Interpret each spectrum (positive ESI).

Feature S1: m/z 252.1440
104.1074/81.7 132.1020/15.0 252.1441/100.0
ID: C10H22NO6+; most likely C10H22NO6 as [M]+. No structure assigned. Eluted at 787 s.
Candidates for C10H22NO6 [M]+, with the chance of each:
  C[N+](C)(C)CCOC(=O)C(O)C(O)C(O)CO (in silico): 20%
  something else: 80%

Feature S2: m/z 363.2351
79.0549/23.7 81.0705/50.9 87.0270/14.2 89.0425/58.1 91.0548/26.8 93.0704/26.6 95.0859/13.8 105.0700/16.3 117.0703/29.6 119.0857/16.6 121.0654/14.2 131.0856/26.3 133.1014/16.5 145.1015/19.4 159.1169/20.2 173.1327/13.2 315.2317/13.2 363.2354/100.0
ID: Small ions: 131.0856 C10H11+, 117.0703 C9H9+, 93.0704 C7H9+, 91.0548 C7H7+, 81.0705 C6H9+. Possible markers: 91.0548 (benzyl or tropylium). Ranked ion formulas (unconfirmed): C22H35O2S+ (100% of fragment height). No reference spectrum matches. Eluted at 793 s.

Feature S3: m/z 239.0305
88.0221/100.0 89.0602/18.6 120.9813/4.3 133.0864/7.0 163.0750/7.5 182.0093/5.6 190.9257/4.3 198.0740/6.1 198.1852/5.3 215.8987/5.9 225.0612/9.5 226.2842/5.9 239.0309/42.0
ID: C10H11N2OS2+; most likely C10H10N2OS2 as [M+H]+. No structure assigned. Eluted at 805 s.
Candidates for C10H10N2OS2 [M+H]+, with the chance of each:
  CN(C)C(=S)Oc1nc2ccccc2s1 (in silico): 17%
  something else: 83%

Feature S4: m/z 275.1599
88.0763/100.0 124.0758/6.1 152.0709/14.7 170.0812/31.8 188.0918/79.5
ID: Best ion formula, uncertain: C12H23N2O5+. Eluted at 832 s.

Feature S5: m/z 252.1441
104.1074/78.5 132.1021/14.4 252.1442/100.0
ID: C10H22NO6+; most likely C10H22NO6 as [M]+. No structure assigned. Eluted at 847 s.
Candidates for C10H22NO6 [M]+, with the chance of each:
  C[N+](C)(C)CCOC(=O)C(O)C(O)C(O)CO (in silico): 20%
  something else: 80%

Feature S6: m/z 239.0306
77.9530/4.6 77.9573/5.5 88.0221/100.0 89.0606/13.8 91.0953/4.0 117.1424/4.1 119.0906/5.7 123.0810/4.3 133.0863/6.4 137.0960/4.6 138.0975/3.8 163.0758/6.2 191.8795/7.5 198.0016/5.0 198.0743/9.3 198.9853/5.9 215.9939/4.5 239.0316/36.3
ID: C10H11N2OS2+; most likely C10H10N2OS2 as [M+H]+. No structure assigned. Eluted at 870 s.
Candidates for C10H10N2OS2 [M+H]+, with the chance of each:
  CN(C)C(=S)Oc1nc2ccccc2s1 (in silico): 17%
  something else: 83%

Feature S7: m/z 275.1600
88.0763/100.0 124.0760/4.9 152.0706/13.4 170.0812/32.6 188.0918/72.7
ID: Best ion formula, uncertain: C12H23N2O5+. Eluted at 890 s.

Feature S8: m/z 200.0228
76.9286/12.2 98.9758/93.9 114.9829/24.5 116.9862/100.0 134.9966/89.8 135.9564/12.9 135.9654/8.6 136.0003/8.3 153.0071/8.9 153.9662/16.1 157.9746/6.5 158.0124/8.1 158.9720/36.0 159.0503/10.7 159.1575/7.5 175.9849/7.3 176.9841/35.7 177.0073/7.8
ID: Reads as inorganic or metal-containing ion. Eluted at 909 s.

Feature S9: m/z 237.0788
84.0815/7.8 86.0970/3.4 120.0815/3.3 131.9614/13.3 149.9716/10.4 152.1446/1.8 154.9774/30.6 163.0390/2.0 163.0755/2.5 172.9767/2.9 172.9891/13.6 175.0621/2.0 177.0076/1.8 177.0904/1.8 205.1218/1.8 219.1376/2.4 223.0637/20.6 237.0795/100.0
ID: Small ions: 120.0815 C8H10N+, 84.0815 C5H10N+. Possible markers: 84.0815 (lysine or pipecolate immonium). No formula scored well. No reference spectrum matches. Eluted at 910 s.

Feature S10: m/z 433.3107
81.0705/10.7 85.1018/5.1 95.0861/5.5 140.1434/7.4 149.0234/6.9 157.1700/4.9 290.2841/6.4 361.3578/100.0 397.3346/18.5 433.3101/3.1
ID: Losses from the precursor: HCl to 397.3346. Small ions: 140.1434 C9H18N+, 95.0861 C7H11+, 85.1018 C6H13+, 81.0705 C6H9+. No formula scored well. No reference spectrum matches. Eluted at 910 s.

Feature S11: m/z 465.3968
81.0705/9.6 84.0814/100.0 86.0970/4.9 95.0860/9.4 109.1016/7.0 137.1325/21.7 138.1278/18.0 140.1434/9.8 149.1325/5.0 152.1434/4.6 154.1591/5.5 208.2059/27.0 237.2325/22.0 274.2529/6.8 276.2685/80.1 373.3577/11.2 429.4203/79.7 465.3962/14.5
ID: Losses from the precursor: HCl to 429.4203. Small ions: 140.1434 C9H18N+, 138.1278 C9H16N+, 137.1325 C10H17+, 84.0814 C5H10N+, 81.0705 C6H9+. Possible markers: 84.0814 (lysine or pipecolate immonium). No formula scored well. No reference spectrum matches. Eluted at 911 s.

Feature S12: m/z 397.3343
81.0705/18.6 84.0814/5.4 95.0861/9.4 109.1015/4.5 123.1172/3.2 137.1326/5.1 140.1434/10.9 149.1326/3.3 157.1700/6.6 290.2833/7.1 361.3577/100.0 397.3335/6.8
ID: Losses from the precursor: HCl to 361.3577. Small ions: 157.1700 C9H21N2+, 140.1434 C9H18N+, 95.0861 C7H11+, 84.0814 C5H10N+, 81.0705 C6H9+. No formula scored well. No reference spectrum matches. Eluted at 911 s.

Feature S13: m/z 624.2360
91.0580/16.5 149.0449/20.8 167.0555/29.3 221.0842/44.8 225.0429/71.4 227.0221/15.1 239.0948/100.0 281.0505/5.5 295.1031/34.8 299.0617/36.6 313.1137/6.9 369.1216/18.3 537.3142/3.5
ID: Reads as siloxane background ion. Eluted at 914 s.

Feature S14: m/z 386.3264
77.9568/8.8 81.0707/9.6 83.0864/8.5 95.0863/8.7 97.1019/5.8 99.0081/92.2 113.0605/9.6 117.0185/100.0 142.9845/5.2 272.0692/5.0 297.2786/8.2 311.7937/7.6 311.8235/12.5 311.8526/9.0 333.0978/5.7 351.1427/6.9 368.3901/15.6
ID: [M+NH4]+ of C22H40O4; a weak lead is Octadecyl fumarate, CCCCCCCCCCCCCCCCCCOC(=O)C=CC(=O)O or something close to it. Eluted at 915 s.
Candidates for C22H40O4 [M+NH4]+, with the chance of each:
  Octadecyl fumarate, CCCCCCCCCCCCCCCCCCOC(=O)C=CC(=O)O: 36%
  dinonyl (Z)-but-2-enedioate, CCCCCCCCCOC(=O)C=CC(=O)OCCCCCCCCC: 5%
  something else: 59%

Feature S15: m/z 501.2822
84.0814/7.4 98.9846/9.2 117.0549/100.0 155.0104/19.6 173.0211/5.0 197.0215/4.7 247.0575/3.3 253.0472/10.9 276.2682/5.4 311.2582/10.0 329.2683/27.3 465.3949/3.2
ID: Tentatively the lipid LPG 16:0;O (C22H45O10P, [M+H]+). Eluted at 917 s.

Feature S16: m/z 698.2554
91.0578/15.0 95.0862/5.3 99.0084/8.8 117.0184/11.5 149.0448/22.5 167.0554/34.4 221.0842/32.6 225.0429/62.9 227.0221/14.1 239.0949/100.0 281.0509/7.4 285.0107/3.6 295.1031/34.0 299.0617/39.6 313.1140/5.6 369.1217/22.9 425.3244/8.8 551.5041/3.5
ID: Reads as siloxane background ion. Eluted at 920 s.

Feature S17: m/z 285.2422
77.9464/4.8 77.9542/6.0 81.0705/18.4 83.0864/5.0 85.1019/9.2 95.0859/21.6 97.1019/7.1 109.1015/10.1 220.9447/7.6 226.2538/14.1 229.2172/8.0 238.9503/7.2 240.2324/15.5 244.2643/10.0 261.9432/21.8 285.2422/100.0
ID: C17H33O3+; most likely C17H32O3 as [M+H]+. No structure assigned. Eluted at 920 s.

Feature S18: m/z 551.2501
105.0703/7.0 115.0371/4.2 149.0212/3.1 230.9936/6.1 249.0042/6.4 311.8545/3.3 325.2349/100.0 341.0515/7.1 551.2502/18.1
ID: Likely the lipid SQMG 14:0 (C23H44O11S, [M+Na]+). Eluted at 928 s.

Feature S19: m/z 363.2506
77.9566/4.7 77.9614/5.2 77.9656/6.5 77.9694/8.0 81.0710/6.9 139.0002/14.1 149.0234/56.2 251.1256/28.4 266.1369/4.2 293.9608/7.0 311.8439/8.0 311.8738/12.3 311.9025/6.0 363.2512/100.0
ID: Best ion formula, uncertain: C20H36NaO4+. The call may need more than this one scan. Eluted at 929 s.

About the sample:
Source given for the study: environmental samples
Acquired on: Q Exactive
Preparation in this study: Solid-phase extracted (PPL) seawater DOM; native spray infusion with or without metal mix (Fe) addition; Q Exactive.
Study design: Surface seawater dissolved organic matter extracts from the California Current Ecosystem were analysed by native electrospray mass spectrometry. Extracts were measured with and without addition of a metal mix to study metal-binding functional metabolomics.
Setting: California Current Ecosystem surface seawater
Material: surface seawater DOM (PPL extract)
Treatment: no metal added
Method: native electrospray, Q Exactive
Study: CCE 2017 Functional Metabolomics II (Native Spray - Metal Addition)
